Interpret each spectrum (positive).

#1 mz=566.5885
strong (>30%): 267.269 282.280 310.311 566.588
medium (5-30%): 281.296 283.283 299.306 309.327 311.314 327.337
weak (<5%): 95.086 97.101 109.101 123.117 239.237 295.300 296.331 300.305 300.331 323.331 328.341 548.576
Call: Candidate ion formulas, none certain: C37H76NO2+, score 0.55. Top candidate: [M+H]+ of C37H75NO2. Assuming C37H76NO2+: peaks explained: 310.311 C20H40NO+, 282.280 C18H36NO+, 267.269 C18H35O+. Retention time: 60.9 min.

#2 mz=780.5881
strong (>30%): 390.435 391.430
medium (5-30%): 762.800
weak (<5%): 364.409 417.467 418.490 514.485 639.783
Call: Tentative composition C45H83NO7P+. Some main peaks are unassigned, so the spectrum may be mixed. Retention time: 60.6 min.

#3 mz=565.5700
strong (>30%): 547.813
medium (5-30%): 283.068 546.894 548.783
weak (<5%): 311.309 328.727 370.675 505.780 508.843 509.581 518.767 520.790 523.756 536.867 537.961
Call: Reads as inorganic or metal-containing ion. Estimated probability 0.65. Retention time: 60.9 min.

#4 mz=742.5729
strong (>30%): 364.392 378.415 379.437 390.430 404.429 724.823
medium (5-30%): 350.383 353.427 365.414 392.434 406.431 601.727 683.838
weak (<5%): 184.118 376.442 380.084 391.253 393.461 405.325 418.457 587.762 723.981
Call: Tentative composition C42H81NO7P+. Some main peaks are unassigned, so the spectrum may be mixed. Retention time: 60.5 min.

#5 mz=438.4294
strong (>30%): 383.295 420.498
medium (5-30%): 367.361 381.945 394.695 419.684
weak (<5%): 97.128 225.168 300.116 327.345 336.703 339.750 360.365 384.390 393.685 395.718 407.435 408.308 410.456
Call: Tentative composition C28H56NO2+. A better scan would help confirm this. Some main peaks are unassigned, so the spectrum may be mixed. Retention time: 60.3 min.

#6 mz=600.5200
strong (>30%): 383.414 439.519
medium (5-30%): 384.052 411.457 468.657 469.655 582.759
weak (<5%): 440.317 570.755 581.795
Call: The ion is C35H70NO6+. A better scan would help confirm this. Some main peaks are unassigned, so the spectrum may be mixed. Retention time: 60.6 min.

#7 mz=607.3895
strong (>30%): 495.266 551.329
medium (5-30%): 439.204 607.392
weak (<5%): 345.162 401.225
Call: C38H56O4P+; most likely C38H55O4P as [M+H]+. No structure assigned. A better scan would help confirm this. Estimated probability 0.75. Retention time: 60.9 min.
Possible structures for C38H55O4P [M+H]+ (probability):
- 11% CC(C)(C)c1ccc(OP(=O)(Oc2ccc(C(C)(C)C)cc2C(C)(C)C)Oc2ccc(C(C)(C)C)cc2C(C)(C)C)cc1 (in silico)
- 5% (2-tert-butylphenyl) bis(2,4-ditert-butylphenyl) phosphate, CC(C)(C)c1ccc(OP(=O)(Oc2ccccc2C(C)(C)C)Oc2ccc(C(C)(C)C)cc2C(C)(C)C)c(C(C)(C)C)c1
- 84% none of these
Peak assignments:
- 345.162 = C20H26O3P+
- 439.204 = C26H32O4P+ (loss of C12H24)
- 495.266 = C30H40O4P+ (loss of C8H16)
- 551.329 = C34H48O4P+ (loss of C4H8)
- 607.392 = C38H56O4P+ precursor

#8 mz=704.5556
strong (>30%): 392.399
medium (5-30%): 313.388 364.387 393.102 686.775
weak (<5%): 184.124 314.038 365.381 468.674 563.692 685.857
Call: Tentative composition C39H79NO7P+. A better scan would help confirm this. Retention time: 60.9 min.

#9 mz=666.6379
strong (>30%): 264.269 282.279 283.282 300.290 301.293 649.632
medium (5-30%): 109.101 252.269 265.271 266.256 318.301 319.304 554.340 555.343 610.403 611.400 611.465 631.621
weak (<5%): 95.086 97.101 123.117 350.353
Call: The ion is C42H84NO4+. Retention time: 60.7 min.

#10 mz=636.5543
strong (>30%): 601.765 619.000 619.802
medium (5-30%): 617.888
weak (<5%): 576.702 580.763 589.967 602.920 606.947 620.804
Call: Reads as inorganic or metal-containing ion. Estimated probability 0.80. Retention time: 60.4 min.

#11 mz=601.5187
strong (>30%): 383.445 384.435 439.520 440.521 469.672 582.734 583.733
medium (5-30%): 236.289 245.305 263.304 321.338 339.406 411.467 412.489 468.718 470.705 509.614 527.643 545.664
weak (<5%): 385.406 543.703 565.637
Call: Tentative composition C39H69O4+. A better scan would help confirm this. Some main peaks are unassigned, so the spectrum may be mixed. Retention time: 60.5 min.

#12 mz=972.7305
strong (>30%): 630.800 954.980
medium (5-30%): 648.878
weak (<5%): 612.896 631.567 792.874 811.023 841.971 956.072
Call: Tentative composition C54H102NO13+. A better scan would help confirm this. Some main peaks are unassigned, so the spectrum may be mixed. Retention time: 60.7 min.

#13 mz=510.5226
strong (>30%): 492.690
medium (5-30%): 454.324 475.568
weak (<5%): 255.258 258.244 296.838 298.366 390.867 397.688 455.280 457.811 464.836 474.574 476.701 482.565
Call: The ion is C33H68NO2+. A better scan would help confirm this. Retention time: 60.3 min.

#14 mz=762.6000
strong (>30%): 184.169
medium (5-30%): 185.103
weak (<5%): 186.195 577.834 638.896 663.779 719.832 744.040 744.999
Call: A weak lead: PE 37:0, C42H84NO8P, [M+H]+. Estimated probability 0.58. Retention time: 60.4 min.
Peak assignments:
- 184.169 = C11H22NO+

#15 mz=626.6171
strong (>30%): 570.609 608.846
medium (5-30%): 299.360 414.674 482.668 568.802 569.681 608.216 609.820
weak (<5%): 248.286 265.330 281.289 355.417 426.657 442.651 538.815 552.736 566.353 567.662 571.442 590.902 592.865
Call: Reads as inorganic or metal-containing ion. Estimated probability 0.65. Retention time: 60.6 min.

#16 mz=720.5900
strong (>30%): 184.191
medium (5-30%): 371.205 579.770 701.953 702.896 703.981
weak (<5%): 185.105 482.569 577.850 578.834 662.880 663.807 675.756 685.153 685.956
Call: Tentative composition C40H83NO7P+. A better scan would help confirm this. Some main peaks are unassigned, so the spectrum may be mixed. Retention time: 60.5 min.

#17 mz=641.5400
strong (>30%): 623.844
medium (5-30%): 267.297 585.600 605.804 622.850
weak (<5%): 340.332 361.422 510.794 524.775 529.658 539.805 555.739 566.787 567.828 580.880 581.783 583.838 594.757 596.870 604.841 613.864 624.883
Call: Reads as inorganic or metal-containing ion. Estimated probability 0.65. Retention time: 60.7 min.

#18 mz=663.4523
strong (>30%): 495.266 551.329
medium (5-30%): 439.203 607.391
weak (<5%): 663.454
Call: Likely Tris(2,4-di-tert-butylphenyl)phosphate, CC(C)(C)c1ccc(OP(=O)(Oc2ccc(C(C)(C)C)cc2C(C)(C)C)Oc2ccc(C(C)(C)C)cc2C(C)(C)C)c(C(C)(C)C)c1 (C42H63O4P, [M+H]+). Estimated probability 0.80. Retention time: 60.2 min.
Possible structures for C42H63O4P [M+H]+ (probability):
- 80% Tris(2,4-di-tert-butylphenyl)phosphate, CC(C)(C)c1ccc(OP(=O)(Oc2ccc(C(C)(C)C)cc2C(C)(C)C)Oc2ccc(C(C)(C)C)cc2C(C)(C)C)c(C(C)(C)C)c1
- 4% tris(3,5-ditert-butylphenyl) phosphate, CC(C)(C)c1cc(OP(=O)(Oc2cc(C(C)(C)C)cc(C(C)(C)C)c2)Oc2cc(C(C)(C)C)cc(C(C)(C)C)c2)cc(C(C)(C)C)c1
- 16% none of these
Peak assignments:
- 439.203 = C26H32O4P+
- 495.266 = C30H40O4P+ (loss of C12H24)
- 551.329 = C34H48O4P+ (loss of C8H16)
- 607.391 = C38H56O4P+ (loss of C4H8)
- 663.454 = C42H64O4P+ precursor

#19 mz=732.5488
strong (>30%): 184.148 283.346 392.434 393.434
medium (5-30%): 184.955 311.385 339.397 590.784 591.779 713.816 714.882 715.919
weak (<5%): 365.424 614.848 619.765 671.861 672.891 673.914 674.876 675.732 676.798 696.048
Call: Tentative composition C40H79NO8P+. A better scan would help confirm this. Some main peaks are unassigned, so the spectrum may be mixed. Retention time: 60.6 min.

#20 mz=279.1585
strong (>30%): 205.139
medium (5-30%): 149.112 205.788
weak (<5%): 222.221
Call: The ion is C16H23O4+. A better scan would help confirm this. Some main peaks are unassigned, so the spectrum may be mixed. Retention time: 60.5 min.

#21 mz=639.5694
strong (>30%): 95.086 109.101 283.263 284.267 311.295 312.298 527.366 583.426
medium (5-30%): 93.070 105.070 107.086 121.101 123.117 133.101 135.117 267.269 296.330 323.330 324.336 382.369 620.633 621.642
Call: Reads as inorganic or metal-containing ion. A better scan would help confirm this. Estimated probability 0.78. Retention time: 60.5 min.

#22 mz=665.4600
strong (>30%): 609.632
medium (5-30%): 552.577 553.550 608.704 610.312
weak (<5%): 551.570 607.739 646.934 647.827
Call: Tentative composition C42H64O4P+. What was isolated is the M+2 isotope of that ion. Retention time: 60.3 min.

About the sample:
Organism or sample type: Homo sapiens
MS platform: LTQ Orbitrap Velos
Material: primary human airway epithelial cells
Treatment: icMERS-CoV infection
Time: 12 h
Method: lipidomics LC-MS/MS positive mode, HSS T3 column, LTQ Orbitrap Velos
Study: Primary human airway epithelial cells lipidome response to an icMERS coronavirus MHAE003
